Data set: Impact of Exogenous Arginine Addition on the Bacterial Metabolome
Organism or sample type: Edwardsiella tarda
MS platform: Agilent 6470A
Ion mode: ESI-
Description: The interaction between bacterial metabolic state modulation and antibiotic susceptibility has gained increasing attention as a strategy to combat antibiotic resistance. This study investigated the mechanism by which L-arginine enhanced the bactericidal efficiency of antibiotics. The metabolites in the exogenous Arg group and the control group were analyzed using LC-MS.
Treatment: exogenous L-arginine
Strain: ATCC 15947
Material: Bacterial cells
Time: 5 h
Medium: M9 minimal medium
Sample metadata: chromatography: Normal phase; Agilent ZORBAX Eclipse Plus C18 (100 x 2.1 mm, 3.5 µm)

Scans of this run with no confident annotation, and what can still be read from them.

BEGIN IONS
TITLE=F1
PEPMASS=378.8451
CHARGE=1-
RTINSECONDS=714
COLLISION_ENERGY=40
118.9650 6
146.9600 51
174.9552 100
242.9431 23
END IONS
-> Likely inorganic or metal-containing ion. Confidence 0.80. The spectrum may be mixed.

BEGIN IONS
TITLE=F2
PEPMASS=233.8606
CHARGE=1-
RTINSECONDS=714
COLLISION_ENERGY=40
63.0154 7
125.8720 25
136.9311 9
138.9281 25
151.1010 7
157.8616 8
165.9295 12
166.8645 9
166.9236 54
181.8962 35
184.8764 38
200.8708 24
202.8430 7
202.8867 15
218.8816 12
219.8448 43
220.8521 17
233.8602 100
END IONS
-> Likely inorganic or metal-containing ion. Confidence 0.80.

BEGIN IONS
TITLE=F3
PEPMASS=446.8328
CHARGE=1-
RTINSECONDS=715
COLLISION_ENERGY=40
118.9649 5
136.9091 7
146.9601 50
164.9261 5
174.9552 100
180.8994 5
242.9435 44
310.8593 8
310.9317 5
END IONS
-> Likely inorganic or metal-containing ion. Confidence 0.80. The spectrum may be mixed.

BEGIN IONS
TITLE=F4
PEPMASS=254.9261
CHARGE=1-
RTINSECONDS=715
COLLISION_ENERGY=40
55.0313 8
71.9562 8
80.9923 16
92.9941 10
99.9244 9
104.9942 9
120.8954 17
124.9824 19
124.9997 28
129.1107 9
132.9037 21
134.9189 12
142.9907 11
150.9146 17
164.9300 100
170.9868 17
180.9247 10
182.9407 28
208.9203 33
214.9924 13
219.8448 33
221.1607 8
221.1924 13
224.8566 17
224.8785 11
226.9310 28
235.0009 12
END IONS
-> Likely inorganic or metal-containing ion. Confidence 0.80. The spectrum may be mixed.

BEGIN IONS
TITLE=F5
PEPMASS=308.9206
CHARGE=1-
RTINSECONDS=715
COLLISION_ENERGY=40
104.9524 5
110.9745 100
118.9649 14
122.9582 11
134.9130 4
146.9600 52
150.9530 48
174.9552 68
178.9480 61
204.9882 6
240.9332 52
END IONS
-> Likely inorganic or metal-containing ion. Confidence 0.80. The spectrum may be mixed.

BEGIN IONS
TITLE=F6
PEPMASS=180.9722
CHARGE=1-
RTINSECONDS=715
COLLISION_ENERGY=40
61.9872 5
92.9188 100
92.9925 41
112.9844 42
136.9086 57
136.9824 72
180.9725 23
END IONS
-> Likely inorganic or metal-containing ion. Confidence 0.80.

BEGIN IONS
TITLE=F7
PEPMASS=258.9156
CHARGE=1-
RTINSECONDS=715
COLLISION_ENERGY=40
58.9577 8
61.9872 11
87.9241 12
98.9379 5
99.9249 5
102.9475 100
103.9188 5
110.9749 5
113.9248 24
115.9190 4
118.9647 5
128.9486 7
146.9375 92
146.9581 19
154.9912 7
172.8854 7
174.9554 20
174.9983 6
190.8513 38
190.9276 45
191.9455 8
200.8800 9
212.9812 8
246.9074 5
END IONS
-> Likely inorganic or metal-containing ion. Confidence 0.80.

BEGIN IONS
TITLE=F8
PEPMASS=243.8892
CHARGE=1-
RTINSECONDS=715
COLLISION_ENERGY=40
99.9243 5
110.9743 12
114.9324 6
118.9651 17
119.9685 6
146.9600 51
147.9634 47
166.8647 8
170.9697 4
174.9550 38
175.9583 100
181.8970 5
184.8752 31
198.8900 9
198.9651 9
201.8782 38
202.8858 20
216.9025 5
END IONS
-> Likely inorganic or metal-containing ion. Confidence 0.80. The spectrum may be mixed.

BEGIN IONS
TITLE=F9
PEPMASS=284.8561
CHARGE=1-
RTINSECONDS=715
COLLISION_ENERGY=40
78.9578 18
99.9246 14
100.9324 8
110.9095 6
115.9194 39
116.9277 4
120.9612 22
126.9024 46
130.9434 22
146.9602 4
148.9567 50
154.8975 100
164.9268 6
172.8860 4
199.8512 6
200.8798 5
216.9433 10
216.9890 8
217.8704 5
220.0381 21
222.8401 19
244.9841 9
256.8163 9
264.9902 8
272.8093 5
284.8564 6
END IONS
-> Likely inorganic or metal-containing ion. Confidence 0.80. The spectrum may be mixed.

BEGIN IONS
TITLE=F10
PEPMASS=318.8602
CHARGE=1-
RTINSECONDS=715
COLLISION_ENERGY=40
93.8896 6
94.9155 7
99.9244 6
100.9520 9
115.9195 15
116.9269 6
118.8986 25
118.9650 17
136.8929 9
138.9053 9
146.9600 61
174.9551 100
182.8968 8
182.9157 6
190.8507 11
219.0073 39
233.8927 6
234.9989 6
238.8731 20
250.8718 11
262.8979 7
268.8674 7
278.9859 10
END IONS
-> Likely inorganic or metal-containing ion. Confidence 0.80. The spectrum may be mixed.

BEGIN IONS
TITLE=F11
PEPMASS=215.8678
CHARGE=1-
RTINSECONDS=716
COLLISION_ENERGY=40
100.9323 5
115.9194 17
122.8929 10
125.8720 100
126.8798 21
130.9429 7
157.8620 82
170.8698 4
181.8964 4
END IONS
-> Likely inorganic or metal-containing ion. Confidence 0.80.

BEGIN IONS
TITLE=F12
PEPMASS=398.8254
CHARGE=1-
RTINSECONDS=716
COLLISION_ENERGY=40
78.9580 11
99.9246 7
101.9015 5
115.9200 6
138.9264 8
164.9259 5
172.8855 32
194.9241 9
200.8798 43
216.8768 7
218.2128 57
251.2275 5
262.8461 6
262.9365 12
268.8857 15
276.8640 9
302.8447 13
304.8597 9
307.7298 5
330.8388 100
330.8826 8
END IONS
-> Likely inorganic or metal-containing ion. Confidence 0.80.

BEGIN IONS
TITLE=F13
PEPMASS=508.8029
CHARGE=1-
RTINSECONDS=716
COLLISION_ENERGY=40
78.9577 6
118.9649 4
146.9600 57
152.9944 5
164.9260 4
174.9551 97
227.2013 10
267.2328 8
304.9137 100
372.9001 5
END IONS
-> Likely inorganic or metal-containing ion. Confidence 0.80. The spectrum may be mixed.

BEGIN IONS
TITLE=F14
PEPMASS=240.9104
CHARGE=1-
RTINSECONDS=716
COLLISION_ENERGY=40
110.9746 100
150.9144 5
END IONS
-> Likely inorganic or metal-containing ion. Confidence 0.80. The spectrum may be mixed.

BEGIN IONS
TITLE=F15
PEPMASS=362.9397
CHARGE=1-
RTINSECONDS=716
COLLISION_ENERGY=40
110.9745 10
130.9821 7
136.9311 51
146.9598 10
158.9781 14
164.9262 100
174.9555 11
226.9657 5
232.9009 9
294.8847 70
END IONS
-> Likely inorganic or metal-containing ion. Confidence 0.80. The spectrum may be mixed.
